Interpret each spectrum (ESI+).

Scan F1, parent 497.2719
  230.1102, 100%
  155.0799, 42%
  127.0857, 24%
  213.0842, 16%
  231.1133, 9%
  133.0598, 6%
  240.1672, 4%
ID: [M+H]+ of C22H36N6O7; a weak lead is CCC(C)C(NC(=O)C1CCCN1C(=O)CN)C(=O)N1CCCC1C(=O)NC(CC(N)=O)C(=O)O or something close to it. Likely class: Polypeptides. Retention time: 3.8 min.
Chance of each structure for C22H36N6O7 [M+H]+: 30% CCC(C)C(NC(=O)C1CCCN1C(=O)CN)C(=O)N1CCCC1C(=O)NC(CC(N)=O)C(=O)O; 10% CC(C)CC(NC(=O)C1CCCN1C(=O)CN)C(=O)N1CCCC1C(=O)NC(CC(N)=O)C(=O)O (in silico); 60% something else
Peak assignments: m/z 240.1672 C7H22N5O4+; m/z 155.0799 C5H9N5O+•; m/z 127.0857 C6H11N2O+

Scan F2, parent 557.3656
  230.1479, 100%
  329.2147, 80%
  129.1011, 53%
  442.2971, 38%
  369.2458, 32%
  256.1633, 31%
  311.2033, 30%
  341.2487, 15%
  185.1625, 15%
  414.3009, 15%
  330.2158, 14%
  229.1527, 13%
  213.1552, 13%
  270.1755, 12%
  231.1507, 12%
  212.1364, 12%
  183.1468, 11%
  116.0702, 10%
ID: [M+H]+ of C26H48N6O7; a weak lead is CCC(C)C(NC(=O)C(NC(=O)C(CCCCN)NC(=O)C(N)C(C)O)C(C)C)C(=O)N1CCCC1C(=O)O or something close to it. Retention time: 3.8 min.
Chance of each structure for C26H48N6O7 [M+H]+: 37% CCC(C)C(NC(=O)C(NC(=O)C(CCCCN)NC(=O)C(N)C(C)O)C(C)C)C(=O)N1CCCC1C(=O)O; 63% something else
Peak assignments: m/z 414.3009 C24H38N4O2+•; m/z 369.2458 C13H33N6O6+ (loss of C13H16O); m/z 329.2147 C10H29N6O6+; m/z 311.2033 C10H27N6O5+; m/z 256.1633 C10H20N6O2+•; m/z 212.1364 C5H18N5O4+; m/z 116.0702 C5H10NO2+

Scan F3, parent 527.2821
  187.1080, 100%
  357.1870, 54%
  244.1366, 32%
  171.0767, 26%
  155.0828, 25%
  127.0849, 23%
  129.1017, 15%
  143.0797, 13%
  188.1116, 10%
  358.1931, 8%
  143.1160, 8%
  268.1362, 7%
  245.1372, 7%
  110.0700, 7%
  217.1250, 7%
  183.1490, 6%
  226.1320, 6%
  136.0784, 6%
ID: Likely formula C23H38N6O8 ([M+H]+, ion C23H39N6O8+). A better scan would help confirm this. Retention time: 3.8 min.
Peak assignments: m/z 357.1870 C14H25N6O5+ (loss of C9H14O3); m/z 187.1080 C8H15N2O3+; m/z 183.1490 C10H19N2O+; m/z 171.0767 C7H11N2O3+; m/z 129.1017 C6H13N2O+

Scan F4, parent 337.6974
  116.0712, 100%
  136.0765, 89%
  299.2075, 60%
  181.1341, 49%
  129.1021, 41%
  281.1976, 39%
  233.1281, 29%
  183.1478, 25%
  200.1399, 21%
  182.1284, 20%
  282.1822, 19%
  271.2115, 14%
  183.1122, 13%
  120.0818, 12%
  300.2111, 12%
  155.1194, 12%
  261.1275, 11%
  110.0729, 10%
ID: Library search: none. No formula scored well. By mass alone: 116.0712 C5H10NO2+. Retention time: 3.9 min.

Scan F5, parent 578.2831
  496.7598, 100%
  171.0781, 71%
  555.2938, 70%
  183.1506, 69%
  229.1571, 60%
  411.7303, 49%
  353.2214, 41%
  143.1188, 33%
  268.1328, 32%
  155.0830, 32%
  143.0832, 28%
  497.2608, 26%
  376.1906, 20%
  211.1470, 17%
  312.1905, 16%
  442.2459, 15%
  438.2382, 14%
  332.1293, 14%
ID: Likely formula C24H43N5O9S ([M+H]+, ion C24H44N5O9S+). A better scan would help confirm this. Retention time: 3.9 min.
Peak assignments: m/z 497.2608 C23H37N4O8+ (loss of CH7NOS); m/z 438.2382 C17H36N5O6S+ (loss of C7H8O3); m/z 376.1906 C16H30N3O5S+; m/z 332.1293 C15H24O6S+•; m/z 229.1571 C14H19N3+•; m/z 211.1470 C16H19+; m/z 171.0781 C10H9N3+•; m/z 143.1188 C7H15N2O+

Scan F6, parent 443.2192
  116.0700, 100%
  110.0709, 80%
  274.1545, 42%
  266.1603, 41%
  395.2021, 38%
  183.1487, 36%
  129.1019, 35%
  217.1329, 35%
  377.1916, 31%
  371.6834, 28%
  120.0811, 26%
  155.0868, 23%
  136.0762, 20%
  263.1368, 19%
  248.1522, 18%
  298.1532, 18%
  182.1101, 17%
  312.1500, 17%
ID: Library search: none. No formula scored well. By mass alone: 136.0762 C8H10NO+, 120.0811 C8H10N+, 116.0700 C5H10NO2+, 110.0709 C5H8N3+. Commonly read as 136.0762 (tyrosine immonium), 120.0811 (phenylalanine immonium), 110.0709 (histidine immonium), though other structures fit. Retention time: 4.1 min.

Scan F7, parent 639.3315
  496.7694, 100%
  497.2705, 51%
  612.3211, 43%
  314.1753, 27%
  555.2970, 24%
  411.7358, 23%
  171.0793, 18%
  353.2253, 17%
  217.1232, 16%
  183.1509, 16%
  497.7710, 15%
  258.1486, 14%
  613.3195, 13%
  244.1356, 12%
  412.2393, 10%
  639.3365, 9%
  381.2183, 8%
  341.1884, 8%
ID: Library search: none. No formula scored well. Precursor loses HCN to 612.3211. Retention time: 4.1 min.

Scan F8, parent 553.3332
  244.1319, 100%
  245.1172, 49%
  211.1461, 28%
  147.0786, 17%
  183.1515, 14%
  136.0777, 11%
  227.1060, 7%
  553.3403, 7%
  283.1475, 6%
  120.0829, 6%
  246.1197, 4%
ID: [M+H]+ of C26H44N6O7; a weak lead is CC(C)CC(N)C(=O)N1CCCC1C(=O)NC(C(=O)N1CCCC1C(=O)NC(CCC(N)=O)C(=O)O)C(C)C or something close to it. Retention time: 4.1 min.
Chance of each structure for C26H44N6O7 [M+H]+: 58% CC(C)CC(N)C(=O)N1CCCC1C(=O)NC(C(=O)N1CCCC1C(=O)NC(CCC(N)=O)C(=O)O)C(C)C; 5% CCC(C)C(N)C(=O)N1CCCC1C(=O)NC(C(=O)N1CCCC1C(=O)NC(CCC(N)=O)C(=O)O)C(C)C (in silico); 37% something else
Peak assignments: m/z 553.3403 C26H45N6O7+ (precursor); m/z 283.1475 C22H19+; m/z 245.1172 C15H17O3+; m/z 227.1060 C15H15O2+; m/z 147.0786 C8H9N3+•

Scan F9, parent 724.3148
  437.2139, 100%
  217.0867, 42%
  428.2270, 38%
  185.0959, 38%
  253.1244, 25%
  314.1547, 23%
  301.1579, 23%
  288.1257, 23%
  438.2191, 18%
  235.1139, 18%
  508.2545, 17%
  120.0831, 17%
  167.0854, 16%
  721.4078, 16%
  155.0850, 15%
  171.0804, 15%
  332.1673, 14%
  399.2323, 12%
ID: Likely formula C31H45N7O13 ([M+H]+, ion C31H46N7O13+). Likely class: Polypeptides. A better scan would help confirm this. Retention time: 4.1 min.
Chance of each structure for C31H45N7O13 [M+H]+: 13% CC(NC(=O)C(CCC(=O)O)NC(=O)C(N)CO)C(=O)N1CCCC1C(=O)NC(CO)C(=O)NC(Cc1ccccc1)C(=O)NC(CO)C(=O)O (in silico); 3% CC(NC(=O)C(CO)NC(=O)C(N)CCC(=O)O)C(=O)N1CCCC1C(=O)NC(CO)C(=O)NC(Cc1ccccc1)C(=O)NC(CO)C(=O)O (in silico); 84% something else
Peak assignments: m/z 301.1579 C22H21O+; m/z 253.1244 C6H17N6O5+; m/z 235.1139 C6H15N6O4+; m/z 217.0867 C13H13O3+; m/z 185.0959 C13H13O+; m/z 171.0804 C12H11O+; m/z 167.0854 C13H11+; m/z 155.0850 C12H11+

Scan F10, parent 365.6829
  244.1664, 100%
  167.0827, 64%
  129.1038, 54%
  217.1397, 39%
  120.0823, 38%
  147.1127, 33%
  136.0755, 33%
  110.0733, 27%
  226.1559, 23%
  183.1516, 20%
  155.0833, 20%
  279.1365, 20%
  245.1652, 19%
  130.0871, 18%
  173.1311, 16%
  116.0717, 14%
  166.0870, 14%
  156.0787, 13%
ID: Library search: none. No formula scored well. By mass alone: 147.1127 C6H15N2O2+. Retention time: 4.1 min.

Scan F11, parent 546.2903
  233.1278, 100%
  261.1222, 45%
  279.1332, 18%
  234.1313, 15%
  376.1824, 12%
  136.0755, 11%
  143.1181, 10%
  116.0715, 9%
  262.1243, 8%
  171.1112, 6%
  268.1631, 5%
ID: [M+H]+ of C27H39N5O7; a weak lead is CC(N)C(=O)NC(C(=O)N1CCCC1C(=O)NC(Cc1ccc(O)cc1)C(=O)N1CCCC1C(=O)O)C(C)C or something close to it. Likely class: Polypeptides. Retention time: 4.2 min.
Chance of each structure for C27H39N5O7 [M+H]+: 64% CC(N)C(=O)NC(C(=O)N1CCCC1C(=O)NC(Cc1ccc(O)cc1)C(=O)N1CCCC1C(=O)O)C(C)C; 36% something else
Peak assignments: m/z 376.1824 C14H26N5O7+ (loss of C13H14); m/z 279.1332 C14H19N2O4+; m/z 233.1278 C13H17N2O2+; m/z 143.1181 C7H15N2O+; m/z 136.0755 C8H10NO+; m/z 116.0715 C5H10NO2+

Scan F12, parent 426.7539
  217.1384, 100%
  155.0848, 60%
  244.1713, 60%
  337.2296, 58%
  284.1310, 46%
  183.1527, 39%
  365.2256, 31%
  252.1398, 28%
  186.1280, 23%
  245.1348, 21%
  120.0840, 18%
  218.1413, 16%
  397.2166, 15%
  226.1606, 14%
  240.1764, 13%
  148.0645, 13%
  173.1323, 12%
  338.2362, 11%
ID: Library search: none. No formula scored well. By mass alone: 173.1323 C13H17+, 155.0848 C12H11+. Retention time: 4.2 min.

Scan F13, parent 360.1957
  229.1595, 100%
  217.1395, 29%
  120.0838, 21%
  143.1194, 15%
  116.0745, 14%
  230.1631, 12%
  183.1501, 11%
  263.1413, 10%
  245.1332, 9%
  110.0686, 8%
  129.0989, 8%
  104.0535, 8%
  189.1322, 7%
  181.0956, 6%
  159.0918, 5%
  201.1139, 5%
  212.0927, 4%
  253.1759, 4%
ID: Likely formula C16H29N3O4S ([M+H]+, ion C16H30N3O4S+). A better scan would help confirm this. Retention time: 4.2 min.
Chance of each structure for C16H29N3O4S [M+H]+: 21% Met-Pro-Ile, CCC(C)C(NC(=O)C1CCCN1C(=O)C(N)CCSC)C(=O)O; 17% Met-Pro-Leu, CSCCC(N)C(=O)N1CCCC1C(=O)NC(CC(C)C)C(=O)O; 62% something else
Peak assignments: m/z 263.1413 C11H23N2O3S+ (loss of C5H7NO); m/z 212.0927 C10H14NO4+ (loss of C6H16N2S); m/z 183.1501 C10H19N2O+ (loss of C6H11NO3S); m/z 159.0918 C10H11N2+; m/z 120.0838 C5H14NS+; m/z 104.0535 C4H10NS+

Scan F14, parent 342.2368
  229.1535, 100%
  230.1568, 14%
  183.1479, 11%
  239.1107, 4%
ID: Likely diprotin A, CCC(C)C(N)C(=O)N1CCCC1C(=O)NC(C(=O)O)C(C)CC or a close isomer (C17H31N3O4, [M+H]+). Likely class: Carboxylic acids and derivatives. Retention time: 4.3 min.
Chance of each structure for C17H31N3O4 [M+H]+: 14% diprotin A, CCC(C)C(N)C(=O)N1CCCC1C(=O)NC(C(=O)O)C(C)CC; 3% Leu-Pro-Ile, CCC(C)C(NC(=O)C1CCCN1C(=O)C(N)CC(C)C)C(=O)O; 83% something else
Peak assignments: m/z 229.1535 C11H21N2O3+ (loss of C6H11NO)

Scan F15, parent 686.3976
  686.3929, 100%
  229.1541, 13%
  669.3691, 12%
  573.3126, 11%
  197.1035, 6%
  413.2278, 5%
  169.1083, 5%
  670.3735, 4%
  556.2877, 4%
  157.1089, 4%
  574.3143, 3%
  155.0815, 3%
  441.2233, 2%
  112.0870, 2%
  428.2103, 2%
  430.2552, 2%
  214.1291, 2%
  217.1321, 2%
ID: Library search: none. Candidate ion formulas, none certain: C32H56N5O11+ 0.33. Precursor loses NH3 to 669.3691. By mass alone: 169.1083 C7H13N4O+, 155.0815 C7H11N2O2+. Retention time: 4.5 min.

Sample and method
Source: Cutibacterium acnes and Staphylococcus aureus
Mass spectrometer: maXis
Treatment: coculture
Setting: anaerobic
Strain: KPA171202 and JE2
Method: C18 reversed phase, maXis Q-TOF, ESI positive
Extract: methanol-water (4:1)
Medium: BHI with XAD16
Material: culture XAD16 extract
Project: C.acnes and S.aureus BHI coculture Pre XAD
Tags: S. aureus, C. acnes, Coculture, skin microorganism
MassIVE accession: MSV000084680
